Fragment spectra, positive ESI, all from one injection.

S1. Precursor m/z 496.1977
[125.058, 25] = C7H9O2+; [133.047, 10] = C5H9O4+; [139.038, 9] = C7H7O3+; [153.053, 29] = C8H9O3+; [154.062, 9]; [170.056, 17]; [185.080, 100] = C9H13O4+; [186.083, 14]; [197.079, 12] = C10H13O4+; [209.079, 43] = C11H13O4+; [227.090, 33] = C11H15O5+; [228.098, 8]; [259.077, 9] = C18H11O2+; [281.102, 39]; [282.102, 11]; [299.113, 22] = C14H19O7+; [317.121, 25] = C14H21O8+; [347.135, 11]
-> [M+NH4]+ of C20H30O13; a weak lead is Kelampayoside A, COc1cc(OC2OC(COC3OCC(O)(CO)C3O)C(O)C(O)C2O)cc(OC)c1OC or something close to it. (p = 0.58). Eluted at 136 s.
Candidates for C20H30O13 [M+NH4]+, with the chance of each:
COc1cc(OC2OC(COC3OCC(O)C(O)C3O)C(O)C(O)C2O)cc(OC)c1OC 14%
Kelampayoside A, COc1cc(OC2OC(COC3OCC(O)(CO)C3O)C(O)C(O)C2O)cc(OC)c1OC 11%
COc1cc(OC2OC(COC3OC(CO)C(O)C3O)C(O)C(O)C2O)cc(OC)c1OC 3%
something else 72%

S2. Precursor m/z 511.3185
[137.058, 6]; [151.041, 7]; [163.077, 14]; [167.070, 9] = C9H11O3+; [181.051, 7]; [189.090, 6] = C12H13O2+; [207.101, 6] = C12H15O3+; [211.080, 6] = C7H15O7+; [250.162, 6]; [267.156, 100]; [268.158, 17]; [297.111, 6]; [313.087, 8] = C12H18NaO8+; [317.133, 15]; [329.139, 12]; [331.151, 6]; [347.137, 6]; [351.177, 6] = C17H28NaO6+
-> Ion formula probably C26H48NaO8+. This scan alone may not settle the call. (p = 0.83). Eluted at 173 s.

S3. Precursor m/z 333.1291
[94.037, 11]; [105.032, 33] = C7H5O+; [122.034, 16]; [123.043, 15] = C7H7O2+; [137.059, 98] = C8H9O2+; [138.057, 14]; [149.058, 100] = C9H9O2+; [150.063, 18]; [165.067, 14]; [167.070, 82] = C9H11O3+; [168.070, 19]; [207.044, 9]; [211.074, 10] = C14H11O2+; [239.067, 11] = C15H11O3+ (loss of C3H10O3); [271.091, 10]; [283.091, 19]; [303.122, 16] = C17H19O5+ (loss of CH2O); [315.114, 13]
-> Ion formula probably C18H21O6+. This scan alone may not settle the call. (p = 0.75). Eluted at 126 s.

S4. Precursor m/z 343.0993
[103.037, 5] = C4H7O3+; [105.033, 45] = C7H5O+; [106.038, 10]; [107.048, 11] = C7H7O+; [117.073, 5]; [163.074, 100] = C10H11O2+; [164.080, 8]; [180.086, 5]; [181.048, 11] = C9H9O4+; [183.076, 6]; [199.058, 5] = C9H11O5+; [199.131, 5]; [200.078, 5]; [208.041, 5]; [221.145, 4]; [263.192, 5]; [281.097, 5]; [341.168, 7]
-> Ion C15H19O9+, likely [M+H-H2O]+ of C15H20O10; structure open. This scan alone may not settle the call. (p = 0.70). Eluted at 150 s.
Candidates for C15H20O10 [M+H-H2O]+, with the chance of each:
COc1cc(C(=O)OCC2OC(O)C(O)C(O)C2O)cc(OC)c1O 26%
Benzoic acid + 1O, 2MeO, O-Hex, COc1cc(C(=O)OC2OC(CO)C(O)C(O)C2O)cc(OC)c1O 5%
something else 69%

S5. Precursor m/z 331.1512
[105.032, 23] = C7H5O+; [131.048, 13] = C9H7O+; [137.059, 35] = C8H9O2+; [149.059, 67] = C9H9O2+; [150.061, 15]; [151.074, 50] = C9H11O2+; [157.064, 16] = C11H9O+; [163.071, 23]; [165.069, 16] = C13H9+; [189.091, 24] = C12H13O2+; [195.080, 12] = C14H11O+; [197.057, 14] = C13H9O2+; [223.071, 14]; [227.105, 16] = C15H15O2+; [255.099, 32] = C16H15O3+ (loss of C3H8O2); [285.110, 29] = C17H17O4+ (loss of C2H6O); [287.126, 100] = C17H19O4+ (loss of C2H4O); [313.142, 26] = C19H21O4+ (loss of H2O)
-> Ion C19H23O5+, likely [M+H]+ of C19H22O5; structure open. (p = 0.82). Eluted at 168 s.

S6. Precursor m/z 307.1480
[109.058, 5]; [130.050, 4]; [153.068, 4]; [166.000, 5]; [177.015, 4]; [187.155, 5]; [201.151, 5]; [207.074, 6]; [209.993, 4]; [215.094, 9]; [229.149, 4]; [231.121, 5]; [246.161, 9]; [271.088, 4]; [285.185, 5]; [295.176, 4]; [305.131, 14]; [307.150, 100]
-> Ion formula probably C15H24NaO5+. Another ion of the same compound would help confirm this. Eluted at 184 s.

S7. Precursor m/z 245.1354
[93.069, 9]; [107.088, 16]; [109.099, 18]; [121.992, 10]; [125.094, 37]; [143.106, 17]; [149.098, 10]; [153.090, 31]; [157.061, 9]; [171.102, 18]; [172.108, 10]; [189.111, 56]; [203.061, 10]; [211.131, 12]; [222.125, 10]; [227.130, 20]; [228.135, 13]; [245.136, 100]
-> Ion formula probably C12H21O5+. This scan alone may not settle the call. Eluted at 171 s.

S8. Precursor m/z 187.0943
[95.084, 13] = C7H11+ (loss of C2H4O4); [105.070, 11] = C8H9+ (loss of CH6O4); [109.063, 14] = C7H9O+ (loss of C2H6O3); [123.006, 6]; [123.079, 100] = C8H11O+ (loss of CH2O2 + H2O); [124.085, 10]; [125.096, 9] = C8H13O+ (loss of CH2O3); [141.089, 26] = C8H13O2+ (loss of CH2O2); [151.076, 42] = C9H11O2+ (loss of 2 H2O); [153.091, 10]; [163.116, 6]; [166.062, 7]; [167.102, 11]; [168.107, 8]; [169.083, 21] = C9H13O3+ (loss of H2O); [170.089, 8]; [185.113, 13]; [187.098, 14] = C9H15O4+ precursor
-> Ion formula probably C9H15O4+. (p = 0.59). Eluted at 144 s.

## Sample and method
Organism: Homo sapiens
Mass spectrometer: maXis
This injection: material: skin swab
Project: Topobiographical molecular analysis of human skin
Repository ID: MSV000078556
